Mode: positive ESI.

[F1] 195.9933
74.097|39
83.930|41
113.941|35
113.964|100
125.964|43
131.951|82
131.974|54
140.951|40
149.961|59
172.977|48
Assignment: Likely inorganic or metal-containing ion. Confidence 0.80. It comes off at 819 s.

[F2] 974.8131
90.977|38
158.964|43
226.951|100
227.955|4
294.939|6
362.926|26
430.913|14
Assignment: Probably not a sample metabolite as such: salt cluster ion, C14H10O24F6Na13+. Confidence 0.88. It comes off at 816 s.

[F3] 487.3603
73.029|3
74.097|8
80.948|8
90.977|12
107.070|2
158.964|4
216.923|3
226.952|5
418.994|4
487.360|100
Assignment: Ion formula C25H52NaO7+; adduct and structure open. Another ion of the same compound would help confirm this. It comes off at 808 s.

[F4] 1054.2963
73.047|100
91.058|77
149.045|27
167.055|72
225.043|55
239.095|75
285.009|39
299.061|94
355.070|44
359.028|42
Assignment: Likely siloxane background ion. Confidence 0.95. It comes off at 798 s.

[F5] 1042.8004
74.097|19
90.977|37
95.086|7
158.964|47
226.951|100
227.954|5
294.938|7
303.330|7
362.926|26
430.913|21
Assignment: Probably not a sample metabolite as such: salt cluster ion, C15H11O26F6Na14+. Confidence 0.90. It comes off at 806 s.

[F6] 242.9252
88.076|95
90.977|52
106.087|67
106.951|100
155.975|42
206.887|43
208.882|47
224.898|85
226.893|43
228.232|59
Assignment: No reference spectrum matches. No formula scored well. It comes off at 817 s.

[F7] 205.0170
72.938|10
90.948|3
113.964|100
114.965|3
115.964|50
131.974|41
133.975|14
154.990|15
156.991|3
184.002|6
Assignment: Likely inorganic or metal-containing ion. Confidence 0.80. It comes off at 817 s.

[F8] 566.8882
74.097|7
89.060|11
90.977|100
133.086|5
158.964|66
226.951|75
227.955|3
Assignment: Likely inorganic or metal-containing ion. Confidence 0.80. It comes off at 808 s.

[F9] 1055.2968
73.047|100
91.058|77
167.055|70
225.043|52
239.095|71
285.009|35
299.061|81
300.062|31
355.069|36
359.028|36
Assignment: Likely siloxane background ion. Confidence 0.95. It comes off at 809 s.

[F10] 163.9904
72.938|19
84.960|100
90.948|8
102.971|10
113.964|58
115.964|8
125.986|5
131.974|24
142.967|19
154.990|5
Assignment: Likely inorganic or metal-containing ion. Confidence 0.80. It comes off at 818 s.

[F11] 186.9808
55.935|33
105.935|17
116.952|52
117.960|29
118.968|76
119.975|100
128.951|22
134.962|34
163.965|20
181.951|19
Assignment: Likely inorganic or metal-containing ion. Confidence 0.80. It comes off at 820 s.

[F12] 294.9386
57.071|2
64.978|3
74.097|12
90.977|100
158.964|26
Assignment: Likely inorganic or metal-containing ion. Confidence 0.80. It comes off at 809 s.

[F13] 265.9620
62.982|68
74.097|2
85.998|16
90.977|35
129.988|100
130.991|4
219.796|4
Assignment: Likely inorganic or metal-containing ion. Confidence 0.80. It comes off at 809 s.

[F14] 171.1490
55.055|12 (C4H7+ (C5H12N2O lost))
72.045|100 (C3H6NO+ (C6H13N lost))
83.086|26 (C6H11+ (C3H8N2O lost))
89.071|99 (C3H9N2O+ (C6H10 lost))
118.065|25
132.081|96
144.081|13
145.089|21
159.105|28
171.149|97 (C9H19N2O+ precursor)
Assignment: Ion C9H19N2O+, likely [M+H]+ of C9H18N2O; structure open. Confidence 0.81. It comes off at 801 s.
Candidates for C9H18N2O [M+H]+, with the chance of each: 0.16 3-Cyclohexyl-1,1-dimethylurea, CN(C)C(=O)NC1CCCCC1 | 0.84 none of these

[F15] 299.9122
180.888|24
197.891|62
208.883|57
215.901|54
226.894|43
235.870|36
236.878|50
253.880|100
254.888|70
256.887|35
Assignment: Likely inorganic or metal-containing ion. Confidence 0.80. It comes off at 820 s.

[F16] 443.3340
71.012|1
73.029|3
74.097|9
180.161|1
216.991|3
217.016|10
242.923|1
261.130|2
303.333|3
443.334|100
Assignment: Ion formula C23H48NaO6+; adduct and structure open. Another ion of the same compound would help confirm this. It comes off at 806 s.

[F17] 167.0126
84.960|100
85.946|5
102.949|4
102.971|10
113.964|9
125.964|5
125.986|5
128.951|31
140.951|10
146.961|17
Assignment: Likely inorganic or metal-containing ion. Confidence 0.65. It comes off at 818 s.

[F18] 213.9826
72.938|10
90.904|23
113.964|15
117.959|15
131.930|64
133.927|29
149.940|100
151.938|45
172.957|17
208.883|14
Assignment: Likely inorganic or metal-containing ion. Confidence 0.80. It comes off at 820 s.

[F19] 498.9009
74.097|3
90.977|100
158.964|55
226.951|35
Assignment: Probably not a sample metabolite as such: salt cluster ion, C7H3O10F6Na6+. Confidence 0.96. It comes off at 805 s.

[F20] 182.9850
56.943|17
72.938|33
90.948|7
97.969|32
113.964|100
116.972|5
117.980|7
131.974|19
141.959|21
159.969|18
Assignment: Likely inorganic or metal-containing ion. Confidence 0.80. It comes off at 818 s.

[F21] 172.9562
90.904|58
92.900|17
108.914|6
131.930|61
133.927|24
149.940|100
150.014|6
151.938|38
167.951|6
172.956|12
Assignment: Likely inorganic or metal-containing ion. Confidence 0.80. It comes off at 818 s.

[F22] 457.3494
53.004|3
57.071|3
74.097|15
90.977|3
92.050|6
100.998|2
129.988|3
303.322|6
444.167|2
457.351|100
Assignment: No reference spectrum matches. No formula scored well. Small ions: 92.050 C6H6N+, 74.097 C4H12N+. It comes off at 808 s.

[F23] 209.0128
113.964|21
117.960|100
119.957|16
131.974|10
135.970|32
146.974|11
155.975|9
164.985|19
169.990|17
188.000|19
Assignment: Likely inorganic or metal-containing ion. Confidence 0.80. It comes off at 819 s.

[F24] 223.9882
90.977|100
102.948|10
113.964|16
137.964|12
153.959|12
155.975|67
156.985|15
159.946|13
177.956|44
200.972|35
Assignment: Likely inorganic or metal-containing ion. Confidence 0.80. It comes off at 818 s.

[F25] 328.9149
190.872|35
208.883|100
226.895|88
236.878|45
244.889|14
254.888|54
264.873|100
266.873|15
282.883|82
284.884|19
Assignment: Likely inorganic or metal-containing ion. Confidence 0.80. It comes off at 818 s.

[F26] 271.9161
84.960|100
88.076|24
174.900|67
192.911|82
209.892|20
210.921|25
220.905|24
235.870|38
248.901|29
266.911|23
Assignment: Likely inorganic or metal-containing ion. Confidence 0.80. It comes off at 819 s.

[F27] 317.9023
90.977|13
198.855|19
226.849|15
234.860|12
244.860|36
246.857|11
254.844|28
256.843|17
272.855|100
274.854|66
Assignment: Likely inorganic or metal-containing ion. Confidence 0.80. It comes off at 817 s.

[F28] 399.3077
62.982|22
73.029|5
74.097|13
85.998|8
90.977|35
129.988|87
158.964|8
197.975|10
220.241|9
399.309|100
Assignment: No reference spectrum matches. No formula scored well. Small ions: 74.097 C4H12N+, 73.029 C3H5O2+. It comes off at 813 s.

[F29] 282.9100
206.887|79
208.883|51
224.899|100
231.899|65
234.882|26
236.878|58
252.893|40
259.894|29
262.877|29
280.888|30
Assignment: Likely inorganic or metal-containing ion. Confidence 0.80. It comes off at 819 s.

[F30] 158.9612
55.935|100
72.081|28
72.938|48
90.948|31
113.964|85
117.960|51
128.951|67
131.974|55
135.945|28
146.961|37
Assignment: Likely inorganic or metal-containing ion. Confidence 0.80. It comes off at 820 s.

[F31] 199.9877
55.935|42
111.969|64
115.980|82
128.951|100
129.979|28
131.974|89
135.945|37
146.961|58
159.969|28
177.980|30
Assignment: Likely inorganic or metal-containing ion. Confidence 0.80. It comes off at 820 s.

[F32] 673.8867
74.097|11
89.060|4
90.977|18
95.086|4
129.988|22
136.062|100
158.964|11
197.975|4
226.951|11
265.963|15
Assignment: Likely inorganic or metal-containing ion. This scan alone may not settle the call. Confidence 0.78. It comes off at 806 s.

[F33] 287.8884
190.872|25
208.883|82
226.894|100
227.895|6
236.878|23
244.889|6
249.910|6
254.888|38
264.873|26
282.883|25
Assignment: Likely inorganic or metal-containing ion. Confidence 0.80. It comes off at 820 s.

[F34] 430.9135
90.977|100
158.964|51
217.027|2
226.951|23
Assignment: Probably not a sample metabolite as such: salt cluster ion, C6H6O12Na7+. Confidence 0.84. It comes off at 797 s.

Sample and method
MS platform: Q Exactive HF
Study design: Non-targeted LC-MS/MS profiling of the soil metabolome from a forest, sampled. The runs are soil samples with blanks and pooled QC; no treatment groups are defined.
Run type: blank
Title: Tuebingen Forest Soil Meta-Metabolome
